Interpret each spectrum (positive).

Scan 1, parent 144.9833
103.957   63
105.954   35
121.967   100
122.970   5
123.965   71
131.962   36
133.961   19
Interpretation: Reads as inorganic or metal-containing ion. Elutes at 195 s.

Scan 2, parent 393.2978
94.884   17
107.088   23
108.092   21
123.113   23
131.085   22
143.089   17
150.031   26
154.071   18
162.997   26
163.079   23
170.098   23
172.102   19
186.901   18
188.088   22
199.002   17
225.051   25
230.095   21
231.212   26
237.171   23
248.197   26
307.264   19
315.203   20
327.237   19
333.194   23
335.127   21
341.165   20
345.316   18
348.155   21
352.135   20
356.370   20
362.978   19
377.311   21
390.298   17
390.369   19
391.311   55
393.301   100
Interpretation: Ion formula probably C22H42NaO4+. A better scan would help confirm this. Elutes at 184 s.

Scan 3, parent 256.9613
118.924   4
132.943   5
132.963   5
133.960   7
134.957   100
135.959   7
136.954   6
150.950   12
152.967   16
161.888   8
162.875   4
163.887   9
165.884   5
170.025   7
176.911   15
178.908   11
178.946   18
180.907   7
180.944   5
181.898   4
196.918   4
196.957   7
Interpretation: Reads as inorganic or metal-containing ion. Elutes at 224 s.

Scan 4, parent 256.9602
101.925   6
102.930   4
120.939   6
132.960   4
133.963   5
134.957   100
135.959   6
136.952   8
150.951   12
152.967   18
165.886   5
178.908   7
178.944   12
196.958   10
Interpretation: Reads as inorganic or metal-containing ion. Elutes at 248 s.

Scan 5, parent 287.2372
105.070   15 (C8H9+)
107.089   13
109.103   11 (C8H13+)
121.066   18 (C8H9O+)
122.072   18
131.085   14 (C10H11+)
135.120   11
137.131   12 (C10H17+)
143.087   15 (C11H11+)
145.103   13
147.117   19 (C11H15+)
149.099   17
155.082   18
157.102   16 (C12H13+)
158.104   12
159.122   11
161.096   25 (C11H13O+)
171.117   16 (C13H15+)
173.133   34 (C13H17+)
183.119   12
187.146   14 (C14H19+)
188.114   11
189.127   14 (C13H17O+ (C7H14 lost))
197.133   22
203.143   13 (C14H19O+ (C6H12 lost))
211.146   11
213.164   24 (C16H21+ (C4H10O lost))
217.159   22 (C15H21O+ (C5H10 lost))
218.170   12
226.167   13
243.168   11
245.189   20 (C17H25O+ (C3H6 lost))
267.225   13
269.225   20 (C20H29+ (H2O lost))
285.223   29
287.236   100 (precursor)
Interpretation: Ion C20H31O+, likely [M+H]+ of C20H30O; structure open. Elutes at 178 s.
Possible structures for C20H30O [M+H]+ (probability): 11-oxomiltiradiene, CC(C)C1=CC(=O)C2=C(CCC3C(C)(C)CCCC23C)C1 7%; Ferruginol, CC(C)c1cc2c(cc1O)C1(C)CCCC(C)(C)C1CC2 5%; something else 88%

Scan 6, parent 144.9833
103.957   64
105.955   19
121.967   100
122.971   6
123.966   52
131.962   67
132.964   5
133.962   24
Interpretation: Reads as inorganic or metal-containing ion. Elutes at 166 s.

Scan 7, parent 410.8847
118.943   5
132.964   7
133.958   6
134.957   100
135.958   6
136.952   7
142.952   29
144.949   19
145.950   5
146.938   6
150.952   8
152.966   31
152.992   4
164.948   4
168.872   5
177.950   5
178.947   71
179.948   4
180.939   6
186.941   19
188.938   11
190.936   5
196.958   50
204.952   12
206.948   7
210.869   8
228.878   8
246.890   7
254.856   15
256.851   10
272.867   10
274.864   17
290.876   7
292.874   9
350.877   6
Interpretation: Reads as inorganic or metal-containing ion. Elutes at 233 s.

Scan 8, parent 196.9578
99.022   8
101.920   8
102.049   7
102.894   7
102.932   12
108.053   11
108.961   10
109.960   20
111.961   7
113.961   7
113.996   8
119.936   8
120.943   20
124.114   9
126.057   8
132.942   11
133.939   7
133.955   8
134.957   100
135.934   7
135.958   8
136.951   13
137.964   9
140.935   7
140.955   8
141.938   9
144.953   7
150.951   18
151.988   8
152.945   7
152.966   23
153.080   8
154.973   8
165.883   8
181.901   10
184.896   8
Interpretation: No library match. Formula candidates: C4H5O5S2+, score 0.10. Mass differences fit CH2O2 to 150.951, CH2O2 + H2O to 132.942. Elutes at 232 s.

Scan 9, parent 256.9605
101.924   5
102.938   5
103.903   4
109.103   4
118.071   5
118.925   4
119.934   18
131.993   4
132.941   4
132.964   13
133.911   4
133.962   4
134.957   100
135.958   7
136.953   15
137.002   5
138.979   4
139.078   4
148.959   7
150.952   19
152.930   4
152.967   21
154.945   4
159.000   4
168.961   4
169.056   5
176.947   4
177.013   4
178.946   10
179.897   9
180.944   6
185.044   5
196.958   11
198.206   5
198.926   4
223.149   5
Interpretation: Reads as inorganic or metal-containing ion. A better scan would help confirm this. Elutes at 312 s.

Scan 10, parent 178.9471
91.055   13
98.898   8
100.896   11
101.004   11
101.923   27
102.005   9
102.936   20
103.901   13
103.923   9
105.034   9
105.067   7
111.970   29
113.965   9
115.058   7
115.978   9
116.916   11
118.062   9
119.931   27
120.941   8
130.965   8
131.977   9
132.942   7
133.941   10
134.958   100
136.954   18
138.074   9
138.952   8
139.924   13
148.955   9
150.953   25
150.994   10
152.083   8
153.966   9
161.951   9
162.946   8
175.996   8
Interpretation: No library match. No formula scored well. Mass differences fit CO to 150.953, CO2 to 134.958. Elutes at 227 s.

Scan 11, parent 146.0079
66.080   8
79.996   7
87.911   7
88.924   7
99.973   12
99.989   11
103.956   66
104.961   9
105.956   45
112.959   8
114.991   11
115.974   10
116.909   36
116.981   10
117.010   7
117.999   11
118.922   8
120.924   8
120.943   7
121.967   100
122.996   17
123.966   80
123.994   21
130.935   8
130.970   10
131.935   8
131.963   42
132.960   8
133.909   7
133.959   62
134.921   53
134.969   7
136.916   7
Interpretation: Reads as inorganic or metal-containing ion. A better scan would help confirm this. Elutes at 248 s.

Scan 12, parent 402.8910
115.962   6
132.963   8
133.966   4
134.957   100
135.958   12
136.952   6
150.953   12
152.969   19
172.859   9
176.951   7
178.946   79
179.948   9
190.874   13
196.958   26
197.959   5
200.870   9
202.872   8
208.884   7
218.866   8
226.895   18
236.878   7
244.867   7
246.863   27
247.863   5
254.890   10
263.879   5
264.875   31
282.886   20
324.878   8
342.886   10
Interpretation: Reads as inorganic or metal-containing ion. Elutes at 229 s.

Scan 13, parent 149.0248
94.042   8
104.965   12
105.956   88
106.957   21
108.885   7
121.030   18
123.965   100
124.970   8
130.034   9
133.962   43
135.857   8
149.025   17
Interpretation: Reads as inorganic or metal-containing ion. Elutes at 157 s.

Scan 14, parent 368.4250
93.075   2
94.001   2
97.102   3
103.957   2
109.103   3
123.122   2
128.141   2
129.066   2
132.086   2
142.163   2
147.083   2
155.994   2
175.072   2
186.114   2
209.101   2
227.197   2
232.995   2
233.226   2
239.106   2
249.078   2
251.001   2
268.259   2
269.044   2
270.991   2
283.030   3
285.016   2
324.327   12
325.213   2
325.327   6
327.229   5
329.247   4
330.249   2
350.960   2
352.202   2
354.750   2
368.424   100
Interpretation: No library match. No formula scored well. Elutes at 173 s.

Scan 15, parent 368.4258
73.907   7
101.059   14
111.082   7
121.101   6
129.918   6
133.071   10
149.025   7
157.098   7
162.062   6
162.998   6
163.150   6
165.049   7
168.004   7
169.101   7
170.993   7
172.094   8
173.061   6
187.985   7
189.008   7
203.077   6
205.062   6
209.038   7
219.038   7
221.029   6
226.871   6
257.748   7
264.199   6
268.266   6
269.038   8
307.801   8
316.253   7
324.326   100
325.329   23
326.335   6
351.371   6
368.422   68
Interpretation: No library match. No formula scored well. Elutes at 205 s.

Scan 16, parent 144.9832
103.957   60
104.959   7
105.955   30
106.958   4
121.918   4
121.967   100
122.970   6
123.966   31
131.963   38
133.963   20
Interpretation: Reads as inorganic or metal-containing ion. Elutes at 375 s.

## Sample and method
Instrument: maXis
Run details: run type: blank
Study: Cave Bacteria Metabolic Profiling
